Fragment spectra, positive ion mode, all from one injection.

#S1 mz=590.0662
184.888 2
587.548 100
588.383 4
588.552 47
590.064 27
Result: Reads as inorganic or metal-containing ion. A better scan would help confirm this. RT = 9.0 min

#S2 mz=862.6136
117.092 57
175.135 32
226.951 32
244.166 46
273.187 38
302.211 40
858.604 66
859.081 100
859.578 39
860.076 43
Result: Small ions: 117.092 C6H13O2+. No confident formula. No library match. RT = 9.1 min

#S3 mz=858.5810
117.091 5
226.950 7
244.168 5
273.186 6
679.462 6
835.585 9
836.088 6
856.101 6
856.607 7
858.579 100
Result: Small ions: 117.091 C6H13O2+. No confident formula. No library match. RT = 9.2 min

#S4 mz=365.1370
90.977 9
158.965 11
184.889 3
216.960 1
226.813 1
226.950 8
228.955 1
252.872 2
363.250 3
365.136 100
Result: Ion formula probably C22H21O5+. Possibly formed in the source. RT = 9.2 min

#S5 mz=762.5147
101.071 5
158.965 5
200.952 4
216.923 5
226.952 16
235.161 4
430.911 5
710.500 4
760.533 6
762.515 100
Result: Small ions: 101.071 C4H9N2O+. No confident formula. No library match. RT = 9.3 min

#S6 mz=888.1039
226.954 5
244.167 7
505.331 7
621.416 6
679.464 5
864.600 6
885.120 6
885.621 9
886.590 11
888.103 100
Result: No confident formula. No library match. RT = 9.3 min

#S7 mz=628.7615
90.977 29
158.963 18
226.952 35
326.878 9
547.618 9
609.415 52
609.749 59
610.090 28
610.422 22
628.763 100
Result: Reads as inorganic or metal-containing ion. A better scan would help confirm this. RT = 9.4 min

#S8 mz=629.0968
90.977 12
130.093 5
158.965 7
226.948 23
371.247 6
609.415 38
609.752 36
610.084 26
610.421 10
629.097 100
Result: Reads as inorganic or metal-containing ion. A better scan would help confirm this. RT = 9.4 min

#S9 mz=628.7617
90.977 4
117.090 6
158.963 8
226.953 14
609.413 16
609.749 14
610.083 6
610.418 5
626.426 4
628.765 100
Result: Reads as inorganic or metal-containing ion. A better scan would help confirm this. RT = 9.4 min

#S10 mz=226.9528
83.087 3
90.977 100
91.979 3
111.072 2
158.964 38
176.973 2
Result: Reads as salt cluster ion (C3HO4F3Na3+). RT = 9.4 min

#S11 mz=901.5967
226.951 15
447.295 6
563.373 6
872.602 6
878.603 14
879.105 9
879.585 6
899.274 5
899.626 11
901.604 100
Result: No confident formula. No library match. RT = 9.4 min

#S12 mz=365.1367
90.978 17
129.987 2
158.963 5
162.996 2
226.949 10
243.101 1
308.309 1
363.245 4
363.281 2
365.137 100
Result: Ion formula probably C20H22NaO5+. A better scan would help confirm this. RT = 9.4 min

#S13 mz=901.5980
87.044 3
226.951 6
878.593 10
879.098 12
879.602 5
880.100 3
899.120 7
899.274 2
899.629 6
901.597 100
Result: Small ions: 87.044 C4H7O2+. No confident formula. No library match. RT = 9.4 min

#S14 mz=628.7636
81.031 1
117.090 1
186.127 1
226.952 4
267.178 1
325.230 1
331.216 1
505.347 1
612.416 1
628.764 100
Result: Reads as inorganic or metal-containing ion. A better scan would help confirm this. RT = 9.5 min

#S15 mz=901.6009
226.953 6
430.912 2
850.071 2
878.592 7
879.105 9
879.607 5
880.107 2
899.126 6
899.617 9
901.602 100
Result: No confident formula. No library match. RT = 9.5 min

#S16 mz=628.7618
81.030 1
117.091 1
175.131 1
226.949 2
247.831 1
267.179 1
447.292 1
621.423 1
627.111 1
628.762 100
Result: Reads as inorganic or metal-containing ion. A better scan would help confirm this. RT = 9.5 min

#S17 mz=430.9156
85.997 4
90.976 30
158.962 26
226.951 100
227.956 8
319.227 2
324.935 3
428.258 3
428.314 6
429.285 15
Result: Reads as inorganic or metal-containing ion. RT = 9.6 min

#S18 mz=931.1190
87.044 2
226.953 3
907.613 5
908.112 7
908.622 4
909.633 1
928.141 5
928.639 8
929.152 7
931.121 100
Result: Small ions: 87.044 C4H7O2+. No confident formula. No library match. RT = 9.6 min

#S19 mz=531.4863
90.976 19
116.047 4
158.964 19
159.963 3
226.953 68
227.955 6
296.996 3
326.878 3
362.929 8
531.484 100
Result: Ion formula C32H64N2NaO2+; adduct and structure open. Another ion of the same compound would help confirm this. RT = 9.6 min

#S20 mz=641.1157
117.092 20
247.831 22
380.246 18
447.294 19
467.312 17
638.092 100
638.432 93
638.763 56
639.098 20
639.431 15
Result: Ion formula probably C30H25O16+. A better scan would help confirm this. Some main peaks are unassigned, so the spectrum may be mixed. RT = 9.7 min

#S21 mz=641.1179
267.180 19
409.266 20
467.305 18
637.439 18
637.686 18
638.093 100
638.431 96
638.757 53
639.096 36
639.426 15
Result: Ion formula probably C30H25O16+. A better scan would help confirm this. Some main peaks are unassigned, so the spectrum may be mixed. RT = 9.7 min

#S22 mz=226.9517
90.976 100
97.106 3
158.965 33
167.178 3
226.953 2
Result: Reads as salt cluster ion (C3HO4F3Na3+). RT = 9.7 min

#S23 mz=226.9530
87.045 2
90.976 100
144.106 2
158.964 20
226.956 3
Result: Reads as salt cluster ion (C3HO4F3Na3+). RT = 9.8 min

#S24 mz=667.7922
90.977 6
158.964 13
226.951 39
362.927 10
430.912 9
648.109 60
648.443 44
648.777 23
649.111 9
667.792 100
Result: Reads as inorganic or metal-containing ion. A better scan would help confirm this. RT = 9.8 min

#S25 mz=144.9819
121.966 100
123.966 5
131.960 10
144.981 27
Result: Reads as inorganic or metal-containing ion. RT = 9.8 min

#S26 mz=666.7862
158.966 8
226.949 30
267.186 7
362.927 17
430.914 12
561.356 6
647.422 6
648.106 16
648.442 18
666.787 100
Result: Reads as inorganic or metal-containing ion. A better scan would help confirm this. RT = 9.9 min

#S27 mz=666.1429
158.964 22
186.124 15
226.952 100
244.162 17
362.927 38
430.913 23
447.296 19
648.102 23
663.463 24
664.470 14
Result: Reads as inorganic or metal-containing ion. A better scan would help confirm this. RT = 9.9 min

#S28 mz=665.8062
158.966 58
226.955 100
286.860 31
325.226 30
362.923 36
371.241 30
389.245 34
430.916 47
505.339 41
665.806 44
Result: Reads as inorganic or metal-containing ion. A better scan would help confirm this. RT = 9.9 min

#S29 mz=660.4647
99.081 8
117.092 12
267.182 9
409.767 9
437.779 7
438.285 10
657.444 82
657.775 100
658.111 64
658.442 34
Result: Small ions: 117.092 C6H13O2+, 99.081 C6H11O+. No confident formula. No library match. RT = 9.9 min

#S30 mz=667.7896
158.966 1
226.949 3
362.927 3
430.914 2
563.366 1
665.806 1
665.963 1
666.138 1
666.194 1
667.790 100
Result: Reads as inorganic or metal-containing ion. RT = 9.9 min

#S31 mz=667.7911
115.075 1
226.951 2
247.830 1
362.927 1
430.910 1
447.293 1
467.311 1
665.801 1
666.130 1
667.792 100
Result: Reads as inorganic or metal-containing ion. A better scan would help confirm this. RT = 9.9 min

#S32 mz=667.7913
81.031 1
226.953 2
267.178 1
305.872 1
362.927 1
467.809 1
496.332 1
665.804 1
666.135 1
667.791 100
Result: Reads as inorganic or metal-containing ion. A better scan would help confirm this. RT = 10.0 min

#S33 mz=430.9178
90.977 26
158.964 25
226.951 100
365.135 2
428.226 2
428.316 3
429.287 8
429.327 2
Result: Reads as inorganic or metal-containing ion. RT = 10.0 min

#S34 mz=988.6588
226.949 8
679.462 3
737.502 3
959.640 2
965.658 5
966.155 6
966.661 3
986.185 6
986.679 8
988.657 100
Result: No confident formula. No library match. RT = 10.0 min

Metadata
Species: Homo sapiens
MS platform: maXis
Material: feces
Project: Danone fermentation study
Tags: fecal, fermentation, fermented foods
